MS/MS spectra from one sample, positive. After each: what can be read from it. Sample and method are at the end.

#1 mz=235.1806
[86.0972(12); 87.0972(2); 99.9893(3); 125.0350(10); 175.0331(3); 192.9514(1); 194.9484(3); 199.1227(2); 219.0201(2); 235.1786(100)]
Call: Best ion formula, uncertain: C14H23N2O+. This scan alone may not settle the call. Retention time: 4.3 min.

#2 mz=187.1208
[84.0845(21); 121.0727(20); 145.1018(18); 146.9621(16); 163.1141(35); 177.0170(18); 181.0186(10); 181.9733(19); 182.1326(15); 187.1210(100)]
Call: Best ion formula, uncertain: C10H16N2Na+. This ion alone may not settle the call. Retention time: 4.3 min.

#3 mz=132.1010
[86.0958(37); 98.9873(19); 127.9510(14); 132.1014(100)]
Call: Ion C6H14NO2+, likely [M+H]+ of C6H13NO2; structure open. Likely class: Carboxylic acids and derivatives. Confidence 0.84. Retention time: 4.4 min.
Peak assignments: m/z 86.0958 C5H12N+; m/z 132.1014 C6H14NO2+ (precursor)
Possible structures for C6H13NO2 [M+H]+ (probability): 30% Isoleucine, CCC(C)C(N)C(=O)O; 4% Leucine, CC(C)CC(N)C(=O)O; 66% other

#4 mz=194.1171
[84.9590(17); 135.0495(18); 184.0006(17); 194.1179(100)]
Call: Best ion formula, uncertain: C11H16NO2+. Retention time: 4.5 min.

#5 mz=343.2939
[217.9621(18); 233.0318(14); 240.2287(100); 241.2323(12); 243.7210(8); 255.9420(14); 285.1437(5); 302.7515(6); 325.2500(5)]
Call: Best ion formula, uncertain: C19H39N2O3+. Much of the strong signal is not assigned to this ion. Retention time: 4.7 min.

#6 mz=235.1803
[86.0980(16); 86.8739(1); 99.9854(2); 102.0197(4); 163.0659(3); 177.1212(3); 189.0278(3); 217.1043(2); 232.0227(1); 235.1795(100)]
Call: Best ion formula, uncertain: C14H23N2O+. This scan alone may not settle the call. Retention time: 4.8 min.

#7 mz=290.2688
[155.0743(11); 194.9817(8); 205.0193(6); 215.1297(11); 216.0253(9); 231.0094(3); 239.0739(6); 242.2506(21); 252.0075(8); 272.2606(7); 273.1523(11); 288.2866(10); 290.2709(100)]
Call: Best ion formula, uncertain: C16H36NO3+. This scan alone may not settle the call. Retention time: 4.8 min.

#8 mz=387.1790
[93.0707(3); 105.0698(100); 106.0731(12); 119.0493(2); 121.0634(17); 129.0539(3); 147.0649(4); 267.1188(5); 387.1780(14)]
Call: [M+H]+ of C22H26O6; best candidate, uncertain: Cc1ccc(C2OC3COC(c4ccc(C)cc4)OC3C(C(O)CO)O2)cc1. Confidence 0.51. Retention time: 4.8 min.
Peak assignments: m/z 105.0698 C8H9+; m/z 387.1780 C22H27O6+ (precursor)
Possible structures for C22H26O6 [M+H]+ (probability): 51% Cc1ccc(C2OC3COC(c4ccc(C)cc4)OC3C(C(O)CO)O2)cc1; 5% Cc1ccc(C2OCC(C3OC(c4ccc(C)cc4)OC3C(O)CO)O2)cc1; 4% Cc1ccc(C2OCC(C(O)C(O)C3COC(c4ccc(C)cc4)O3)O2)cc1; 40% other

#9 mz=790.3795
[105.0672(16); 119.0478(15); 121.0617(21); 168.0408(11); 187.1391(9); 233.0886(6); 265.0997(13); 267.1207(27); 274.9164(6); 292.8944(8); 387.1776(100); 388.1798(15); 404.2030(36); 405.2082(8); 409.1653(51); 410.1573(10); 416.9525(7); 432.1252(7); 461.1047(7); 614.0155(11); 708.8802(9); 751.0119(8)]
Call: Best ion formula, uncertain: C44H56NO12+. This ion alone may not settle the call. Confidence 0.65. Retention time: 4.9 min.
Peak assignments: m/z 119.0478 C8H7O+; m/z 168.0408 C8H8O4+•; m/z 265.0997 C21H13+; m/z 267.1207 C14H19O5+; m/z 387.1776 C22H27O6+; m/z 409.1653 C24H25O6+; m/z 461.1047 C22H21O11+

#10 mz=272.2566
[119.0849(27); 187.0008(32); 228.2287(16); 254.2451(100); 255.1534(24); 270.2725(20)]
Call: Mass differences fit H2O to 254.2451. No formula scored well. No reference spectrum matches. Retention time: 4.9 min.

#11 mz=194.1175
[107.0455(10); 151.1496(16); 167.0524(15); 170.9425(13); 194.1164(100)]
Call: Composition C11H16NO2+; not identified further. Retention time: 5.0 min.

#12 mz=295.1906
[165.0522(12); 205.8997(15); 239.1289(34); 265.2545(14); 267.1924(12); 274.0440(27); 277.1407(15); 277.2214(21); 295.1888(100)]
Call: Composition C17H27O4+; not identified further. This scan alone may not settle the call. Retention time: 5.2 min.

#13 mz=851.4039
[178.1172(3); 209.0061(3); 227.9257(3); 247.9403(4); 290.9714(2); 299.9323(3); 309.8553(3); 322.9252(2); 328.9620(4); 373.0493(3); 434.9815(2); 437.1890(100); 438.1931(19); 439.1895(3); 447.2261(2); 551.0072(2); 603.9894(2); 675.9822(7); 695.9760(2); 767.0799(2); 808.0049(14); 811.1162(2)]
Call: Best ion formula, uncertain: C48H60NaO12+. This scan alone may not settle the call. Confidence 0.75. Retention time: 5.3 min.
Possible structures for C24H30O6 [2M+Na]+ (probability): 30% Eplerenone, COC(=O)C1CC2=CC(=O)CCC2(C)C23OC2CC2(C)C(CCC24CCC(=O)O4)C13; 70% other

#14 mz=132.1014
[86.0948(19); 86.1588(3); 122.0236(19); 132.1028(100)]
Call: Best ion formula, uncertain: C6H14NO2+. This scan alone may not settle the call. Retention time: 5.4 min.

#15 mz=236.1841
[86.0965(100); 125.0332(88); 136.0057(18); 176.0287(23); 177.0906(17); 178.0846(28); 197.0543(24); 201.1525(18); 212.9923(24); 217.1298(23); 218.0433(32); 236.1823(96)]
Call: Best ion formula, uncertain: C14H23N2O+. The selected precursor is its M+1 isotope peak. Retention time: 5.5 min.

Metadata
MS platform: maXis
Run type: blank
Title: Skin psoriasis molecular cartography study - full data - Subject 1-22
Keywords: Skin, Psoriasis
